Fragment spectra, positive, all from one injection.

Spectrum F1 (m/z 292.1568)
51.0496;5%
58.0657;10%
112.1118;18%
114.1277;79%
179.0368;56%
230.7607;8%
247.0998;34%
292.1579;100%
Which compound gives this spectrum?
Likely Desethylchloroquine, CCNCCCC(C)Nc1ccnc2cc(Cl)ccc12 (C16H22ClN3, [M+H]+). Likely class: Quinolines and derivatives. Observed at 93 s.
Annotated peaks: 292.1579 = C16H23ClN3+ (precursor); 247.0998 = C14H16ClN2+; 179.0368 = C9H8ClN2+ (piece *Nc1ccnc2cc(Cl)ccc12); 114.1277 = C7H16N+ (piece *C(C)CCCNCC); 112.1118 = C7H14N+; 58.0657 = C3H8N+
Structure candidates for C16H22ClN3 [M+H]+, most likely first: Desethylchloroquine, CCNCCCC(C)Nc1ccnc2cc(Cl)ccc12: 0.76; CC(CCCN(C)C)Nc1ccnc2cc(Cl)ccc12: 0.03; something else: 0.21

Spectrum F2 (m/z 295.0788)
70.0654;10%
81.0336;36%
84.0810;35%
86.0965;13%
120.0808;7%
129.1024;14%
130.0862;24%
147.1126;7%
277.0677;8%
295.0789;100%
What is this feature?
Mass differences fit H2O to 277.0677. Fragments with one fitting formula: 147.1126 C6H15N2O2+, 130.0862 C6H12NO2+, 129.1024 C6H13N2O+, 120.0808 C8H10N+, 86.0965 C5H12N+, 84.0810 C5H10N+, 81.0336 C5H5O+, 70.0654 C4H8N+. Candidate ion formulas, none certain: C10H19N2O4S2+, score 0.35. Observed at 43 s.

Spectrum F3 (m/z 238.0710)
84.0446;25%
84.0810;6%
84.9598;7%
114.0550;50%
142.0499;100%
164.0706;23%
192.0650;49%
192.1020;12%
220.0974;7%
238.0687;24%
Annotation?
Tentatively O=C(CN1C(=O)CCC1C(=O)O)c1ccco1 (C11H11NO5, [M+H]+). Likely class: Carboxylic acids and derivatives. Observed at 54 s.
Annotated peaks: 238.0687 = C11H12NO5+ (precursor); 192.0650 = C10H10NO3+; 164.0706 = C9H10NO2+; 142.0499 = C6H8NO3+; 114.0550 = C5H8NO2+; 84.0446 = C4H6NO+
Structure candidates for C11H11NO5 [M+H]+, most likely first: O=C(CN1C(=O)CCC1C(=O)O)c1ccco1: 0.66; something else: 0.34

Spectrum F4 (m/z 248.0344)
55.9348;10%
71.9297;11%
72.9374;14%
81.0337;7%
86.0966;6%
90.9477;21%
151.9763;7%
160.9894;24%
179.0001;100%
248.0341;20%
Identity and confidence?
Probably not a sample metabolite as such: iron adduct ion, FeC8H16O5+. Observed at 64 s.

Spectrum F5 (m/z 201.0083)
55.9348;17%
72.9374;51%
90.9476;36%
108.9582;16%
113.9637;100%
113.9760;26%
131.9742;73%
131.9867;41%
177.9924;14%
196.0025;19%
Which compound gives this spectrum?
Reads as inorganic or metal-containing ion. Observed at 62 s.

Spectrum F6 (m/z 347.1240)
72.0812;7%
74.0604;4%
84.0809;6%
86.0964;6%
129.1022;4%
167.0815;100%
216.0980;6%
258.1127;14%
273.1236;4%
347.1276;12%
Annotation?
Likely formula C17H18N2O6 ([M+H]+, ion C17H19N2O6+). Observed at 44 s.
Annotated peaks: 347.1276 = C17H19N2O6+ (precursor); 258.1127 = C15H16NO3+; 167.0815 = C8H11N2O2+; 86.0964 = C5H12N+; 84.0809 = C5H10N+; 74.0604 = C3H8NO+; 72.0812 = C4H10N+

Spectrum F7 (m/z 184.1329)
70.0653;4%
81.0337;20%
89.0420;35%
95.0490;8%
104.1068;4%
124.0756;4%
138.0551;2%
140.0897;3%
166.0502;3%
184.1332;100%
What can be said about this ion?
Ion formula probably C10H18NO2+. This spectrum alone may not be enough to confirm it. Observed at 40 s.
Annotated peaks: 184.1332 = C10H18NO2+ (precursor); 124.0756 = C7H10NO+; 104.1068 = C5H14NO+; 95.0490 = C6H7O+; 81.0337 = C5H5O+; 70.0653 = C4H8N+
Structure candidates for C10H18NO2 [M]+, most likely first: C[N+](C)(C)CCOCc1ccco1 (in silico): 0.14; something else: 0.86

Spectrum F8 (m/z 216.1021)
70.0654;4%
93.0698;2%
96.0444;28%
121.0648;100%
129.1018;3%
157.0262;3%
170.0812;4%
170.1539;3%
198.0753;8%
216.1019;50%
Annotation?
Likely formula C13H13NO2 ([M+H]+, ion C13H14NO2+). Observed at 40 s.
Annotated peaks: 216.1019 = C13H14NO2+ (precursor); 121.0648 = C8H9O+; 96.0444 = C5H6NO+
Structure candidates for C13H14NO2 [M]+, most likely first: Oc1ccc(CC[n+]2cccc(O)c2)cc1 (in silico): 0.19; something else: 0.81

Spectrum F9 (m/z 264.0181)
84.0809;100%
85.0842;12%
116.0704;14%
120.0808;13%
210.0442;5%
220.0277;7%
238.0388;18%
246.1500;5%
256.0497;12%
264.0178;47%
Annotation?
Candidate ion formulas, none certain: C8H10NO7S+, score 0.13. Observed at 105 s.

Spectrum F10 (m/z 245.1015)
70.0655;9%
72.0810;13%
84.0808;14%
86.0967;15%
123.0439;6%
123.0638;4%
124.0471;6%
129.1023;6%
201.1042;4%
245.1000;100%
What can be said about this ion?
Fragments with one fitting formula: 129.1023 C6H13N2O+, 123.0439 C7H7O2+, 86.0967 C5H12N+, 84.0808 C5H10N+, 72.0810 C4H10N+, 70.0655 C4H8N+. Observed at 39 s.

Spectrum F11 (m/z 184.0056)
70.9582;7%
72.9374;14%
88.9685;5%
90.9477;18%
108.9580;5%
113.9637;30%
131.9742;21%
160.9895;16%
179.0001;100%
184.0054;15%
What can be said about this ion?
Reads as inorganic or metal-containing ion. Observed at 65 s.

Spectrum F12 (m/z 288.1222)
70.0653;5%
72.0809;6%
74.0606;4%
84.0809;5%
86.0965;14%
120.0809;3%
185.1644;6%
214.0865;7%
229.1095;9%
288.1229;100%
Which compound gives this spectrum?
Candidate ion formulas, none certain: C16H18NO4+, score 0.53. If right, neutral C16H17NO4, [M+H]+. Under C16H18NO4+: fragment formulas: 214.0865 C13H12NO2+, 120.0809 C8H10N+, 86.0965 C5H12N+, 84.0809 C5H10N+, 74.0606 C3H8NO+, 72.0809 C4H10N+, 70.0653 C4H8N+. Observed at 41 s.

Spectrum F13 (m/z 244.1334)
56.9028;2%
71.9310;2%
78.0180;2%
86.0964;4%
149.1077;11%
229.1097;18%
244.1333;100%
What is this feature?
Fragments with one fitting formula: 149.1077 C9H13N2+, 86.0964 C5H12N+. Observed at 84 s.

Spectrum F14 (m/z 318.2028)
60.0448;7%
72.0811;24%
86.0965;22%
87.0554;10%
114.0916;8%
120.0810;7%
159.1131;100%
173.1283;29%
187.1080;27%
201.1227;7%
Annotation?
Tentatively Ser-Val-Leu, CC(C)CC(NC(=O)C(NC(=O)C(N)CO)C(C)C)C(=O)O or a related isomer (C14H27N3O5, [M+H]+). Likely class: Carboxylic acids and derivatives. Observed at 118 s.
Annotated peaks: 201.1227 = C9H17N2O3+; 187.1080 = C8H15N2O3+; 173.1283 = C8H17N2O2+; 159.1131 = C7H15N2O2+; 120.0810 = C8H10N+; 114.0916 = C6H12NO+; 87.0554 = C3H7N2O+; 86.0965 = C5H12N+; 72.0811 = C4H10N+; 60.0448 = C2H6NO+
Structure candidates for C14H27N3O5 [M+H]+, most likely first: Ser-Val-Ile, CCC(C)C(NC(=O)C(NC(=O)C(N)CO)C(C)C)C(=O)O: 0.20; Ser-Val-Leu, CC(C)CC(NC(=O)C(NC(=O)C(N)CO)C(C)C)C(=O)O: 0.15; Ser-Leu-Val, CC(C)CC(NC(=O)C(N)CO)C(=O)NC(C(=O)O)C(C)C: 0.07; something else: 0.58

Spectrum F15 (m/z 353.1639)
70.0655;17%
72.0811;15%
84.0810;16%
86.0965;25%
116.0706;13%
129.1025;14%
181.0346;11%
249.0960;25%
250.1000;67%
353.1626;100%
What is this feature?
Fragments with one fitting formula: 129.1025 C6H13N2O+, 116.0706 C5H10NO2+, 86.0965 C5H12N+, 84.0810 C5H10N+, 72.0811 C4H10N+, 70.0655 C4H8N+. Observed at 133 s.

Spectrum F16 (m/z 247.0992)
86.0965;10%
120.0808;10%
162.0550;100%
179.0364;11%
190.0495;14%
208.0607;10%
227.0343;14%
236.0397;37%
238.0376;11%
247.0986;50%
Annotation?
Mass differences fit C5H8 to 179.0364. Fragments with one fitting formula: 120.0808 C8H10N+. Observed at 96 s.

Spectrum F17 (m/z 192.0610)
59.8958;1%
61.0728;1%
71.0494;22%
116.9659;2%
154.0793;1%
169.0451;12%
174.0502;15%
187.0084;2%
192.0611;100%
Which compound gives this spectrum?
Mass differences fit H2O to 174.0502. Observed at 63 s.

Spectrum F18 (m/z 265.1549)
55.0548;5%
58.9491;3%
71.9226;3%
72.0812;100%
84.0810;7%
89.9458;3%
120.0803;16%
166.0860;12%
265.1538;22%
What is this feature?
Likely Valylphenylalanine, CC(C)C(N)C(=O)NC(Cc1ccccc1)C(=O)O or a close isomer (C14H20N2O3, [M+H]+). Observed at 108 s.
Annotated peaks: 265.1538 = C14H21N2O3+ (precursor); 166.0860 = C9H12NO2+; 120.0803 = C8H10N+; 84.0810 = C5H10N+; 72.0812 = C4H10N+; 55.0548 = C4H7+
Structure candidates for C14H20N2O3 [M+H]+, most likely first: Valylphenylalanine, CC(C)C(N)C(=O)NC(Cc1ccccc1)C(=O)O: 0.38; something else: 0.62

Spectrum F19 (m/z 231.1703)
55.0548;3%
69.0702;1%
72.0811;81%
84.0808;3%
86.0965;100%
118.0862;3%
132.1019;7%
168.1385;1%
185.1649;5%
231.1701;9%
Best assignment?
Tentatively ValylIsoleucine, CCC(C)C(NC(=O)C(N)C(C)C)C(=O)O or a related isomer (C11H22N2O3, [M+H]+). Likely class: Carboxylic acids and derivatives. Observed at 44 s.
Annotated peaks: 231.1701 = C11H23N2O3+ (precursor); 185.1649 = C10H21N2O+; 132.1019 = C6H14NO2+; 86.0965 = C5H12N+; 72.0811 = C4H10N+

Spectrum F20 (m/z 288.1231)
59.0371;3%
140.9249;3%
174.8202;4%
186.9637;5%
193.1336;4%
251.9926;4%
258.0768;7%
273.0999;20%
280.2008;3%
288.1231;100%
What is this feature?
Ion formula probably C16H18NO4+. Observed at 81 s.
Annotated peaks: 288.1231 = C16H18NO4+ (precursor); 273.0999 = C15H15NO4+•; 258.0768 = C14H12NO4+

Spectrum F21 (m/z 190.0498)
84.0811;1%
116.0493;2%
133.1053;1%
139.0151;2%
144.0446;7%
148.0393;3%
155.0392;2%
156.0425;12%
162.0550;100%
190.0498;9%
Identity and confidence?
Likely Kynurenic acid, O=C(O)c1cc(=O)c2ccccc2[nH]1 (C10H7NO3, [M+H]+). Observed at 41 s.
Annotated peaks: 190.0498 = C10H8NO3+ (precursor); 162.0550 = C9H8NO2+; 144.0446 = C9H6NO+
Structure candidates for C10H7NO3 [M+H]+, most likely first: Kynurenic acid, O=C(O)c1cc(=O)c2ccccc2[nH]1: 0.76; 8-hydroxy-2-quinolinecarboxylic acid, O=C(O)c1ccc2cccc(O)c2n1: 0.05; something else: 0.19

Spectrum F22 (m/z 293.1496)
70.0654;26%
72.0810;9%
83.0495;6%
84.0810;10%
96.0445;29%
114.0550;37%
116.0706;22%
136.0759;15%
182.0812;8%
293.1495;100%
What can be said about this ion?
Ion formula probably C15H21N2O4+. This scan alone may not settle the call. Observed at 72 s.
Annotated peaks: 293.1495 = C15H21N2O4+ (precursor); 182.0812 = C9H12NO3+; 136.0759 = C8H10NO+; 116.0706 = C5H10NO2+; 114.0550 = C5H8NO2+; 96.0445 = C5H6NO+; 84.0810 = C5H10N+; 83.0495 = C5H7O+; 72.0810 = C4H10N+; 70.0654 = C4H8N+

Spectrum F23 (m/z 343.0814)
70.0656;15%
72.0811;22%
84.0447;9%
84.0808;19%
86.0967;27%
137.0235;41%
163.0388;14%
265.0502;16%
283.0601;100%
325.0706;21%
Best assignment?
Mass differences fit H2O to 325.0706, C2H4O2 to 283.0601. Fragments with one fitting formula: 86.0967 C5H12N+, 84.0808 C5H10N+, 84.0447 C4H6NO+, 72.0811 C4H10N+, 70.0656 C4H8N+. Observed at 122 s.

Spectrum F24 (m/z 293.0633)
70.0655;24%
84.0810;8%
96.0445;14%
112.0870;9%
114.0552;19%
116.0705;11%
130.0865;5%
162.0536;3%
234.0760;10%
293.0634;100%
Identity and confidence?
Fragments with one fitting formula: 130.0865 C6H12NO2+, 116.0705 C5H10NO2+, 114.0552 C5H8NO2+, 112.0870 C5H10N3+, 96.0445 C5H6NO+, 84.0810 C5H10N+, 70.0655 C4H8N+. Observed at 45 s.

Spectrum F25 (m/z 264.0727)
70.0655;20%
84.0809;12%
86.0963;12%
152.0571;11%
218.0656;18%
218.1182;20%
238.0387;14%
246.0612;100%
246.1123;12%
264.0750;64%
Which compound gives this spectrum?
Mass differences fit H2O to 246.0612. Fragments with one fitting formula: 86.0963 C5H12N+, 84.0809 C5H10N+, 70.0655 C4H8N+. Candidate ion formulas, none certain: C10H18NO3S2+, score 0.09. Observed at 39 s.

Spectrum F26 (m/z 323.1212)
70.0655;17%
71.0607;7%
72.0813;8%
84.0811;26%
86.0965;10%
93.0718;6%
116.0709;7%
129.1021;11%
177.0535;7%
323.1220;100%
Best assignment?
Ion formula probably C13H20N2NaO6+. This ion alone may not settle the call. Observed at 41 s.
Annotated peaks: 323.1220 = C13H20N2NaO6+ (precursor); 129.1021 = C6H13N2O+; 116.0709 = C5H10NO2+; 86.0965 = C5H12N+; 84.0811 = C5H10N+; 72.0813 = C4H10N+; 71.0607 = C3H7N2+; 70.0655 = C4H8N+

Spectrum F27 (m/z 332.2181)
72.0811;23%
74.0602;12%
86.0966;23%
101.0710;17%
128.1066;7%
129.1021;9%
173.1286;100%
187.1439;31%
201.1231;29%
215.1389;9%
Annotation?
Likely formula C15H29N3O5 ([M+H]+, ion C15H30N3O5+). Observed at 119 s.
Annotated peaks: 215.1389 = C10H19N2O3+; 201.1231 = C9H17N2O3+; 187.1439 = C9H19N2O2+; 173.1286 = C8H17N2O2+; 129.1021 = C6H13N2O+; 128.1066 = C7H14NO+; 101.0710 = C4H9N2O+; 86.0966 = C5H12N+; 74.0602 = C3H8NO+; 72.0811 = C4H10N+
Structure candidates for C15H29N3O5 [M+H]+, most likely first: Thr-Val-Ile, CCC(C)C(NC(=O)C(NC(=O)C(N)C(C)O)C(C)C)C(=O)O: 0.19; Thr-Val-Leu, CC(C)CC(NC(=O)C(NC(=O)C(N)C(C)O)C(C)C)C(=O)O: 0.17; something else: 0.64

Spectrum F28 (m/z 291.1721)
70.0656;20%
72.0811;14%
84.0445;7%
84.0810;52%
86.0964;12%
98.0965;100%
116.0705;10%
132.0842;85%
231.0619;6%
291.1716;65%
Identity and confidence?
Fragments with one fitting formula: 116.0705 C5H10NO2+, 98.0965 C6H12N+, 86.0964 C5H12N+, 84.0810 C5H10N+, 84.0445 C4H6NO+, 72.0811 C4H10N+, 70.0656 C4H8N+. Observed at 126 s.

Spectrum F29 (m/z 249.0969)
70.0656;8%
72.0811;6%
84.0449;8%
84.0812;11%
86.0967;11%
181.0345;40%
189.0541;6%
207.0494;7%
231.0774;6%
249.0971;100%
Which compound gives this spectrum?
Mass differences fit C3H6 to 207.0494, C5H8 to 181.0345. Fragments with one fitting formula: 86.0967 C5H12N+, 84.0812 C5H10N+, 84.0449 C4H6NO+, 72.0811 C4H10N+, 70.0656 C4H8N+. Observed at 133 s.

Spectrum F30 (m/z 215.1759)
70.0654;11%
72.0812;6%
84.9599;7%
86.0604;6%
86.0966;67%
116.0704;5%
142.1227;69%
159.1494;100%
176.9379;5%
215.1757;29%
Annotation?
Likely N-[5-(propanoylamino)pentyl]propanamide, CCC(=O)NCCCCCNC(=O)CC (C11H22N2O2, [M+H]+). Observed at 125 s.
Annotated peaks: 215.1757 = C11H23N2O2+ (precursor); 159.1494 = C8H19N2O+ (piece *NCCCCCNC(=O)CC); 142.1227 = C8H16NO+ (piece *CCCCCNC(=O)CC); 116.0704 = C5H10NO2+; 86.0966 = C5H12N+; 86.0604 = C4H8NO+ (piece *CNC(=O)CC); 72.0812 = C4H10N+; 70.0654 = C4H8N+
Structure candidates for C11H22N2O2 [M+H]+, most likely first: N-[5-(propanoylamino)pentyl]propanamide, CCC(=O)NCCCCCNC(=O)CC: 0.74; something else: 0.26

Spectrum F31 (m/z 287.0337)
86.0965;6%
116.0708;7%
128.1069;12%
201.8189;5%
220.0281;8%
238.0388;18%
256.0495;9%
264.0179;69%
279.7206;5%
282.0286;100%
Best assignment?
Fragments with one fitting formula: 86.0965 C5H12N+. Observed at 93 s.

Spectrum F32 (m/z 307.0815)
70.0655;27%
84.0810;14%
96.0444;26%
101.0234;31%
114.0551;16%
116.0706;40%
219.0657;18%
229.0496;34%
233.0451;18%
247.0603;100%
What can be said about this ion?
Mass differences fit C2H4O2 to 247.0603. Fragments with one fitting formula: 116.0706 C5H10NO2+, 114.0551 C5H8NO2+, 101.0234 C4H5O3+, 96.0444 C5H6NO+, 84.0810 C5H10N+, 70.0655 C4H8N+. Candidate ion formulas, none certain: C12H17N2NaO4P+, score 0.37. Observed at 131 s.

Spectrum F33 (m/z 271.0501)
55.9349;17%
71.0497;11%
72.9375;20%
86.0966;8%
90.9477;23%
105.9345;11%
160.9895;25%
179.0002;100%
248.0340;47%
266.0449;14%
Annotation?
Probably not a sample metabolite as such: iron adduct ion, FeC10H17NO4+. Observed at 63 s.

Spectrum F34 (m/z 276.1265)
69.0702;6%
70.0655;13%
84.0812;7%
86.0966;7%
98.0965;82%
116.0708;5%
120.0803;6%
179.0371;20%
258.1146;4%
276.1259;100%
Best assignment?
Likely formula C15H18ClN3 ([M+H]+, ion C15H19ClN3+). Observed at 130 s.
Annotated peaks: 276.1259 = C15H19ClN3+ (precursor); 179.0371 = C9H8ClN2+; 120.0803 = C8H10N+; 98.0965 = C6H12N+; 86.0966 = C5H12N+; 84.0812 = C5H10N+; 70.0655 = C4H8N+; 69.0702 = C5H9+
Structure candidates for C15H18ClN3 [M+H]+, most likely first: N-(azepan-4-yl)-7-chloroquinolin-4-amine, Clc1ccc2c(NC3CCCNCC3)ccnc2c1: 0.14; 7-chloro-N-(4-methylpiperidin-4-yl)quinolin-4-amine, CC1(Nc2ccnc3cc(Cl)ccc23)CCNCC1: 0.04; something else: 0.82

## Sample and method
Sample origin: Homo sapiens
Instrument: Q Exactive
Clinical group: rheumatoid arthritis
Treatment: Rox diet
Material: feces
Time: 14 days before diet
Title: Pilot Data - Human Rheumatoid arthritis
Accession: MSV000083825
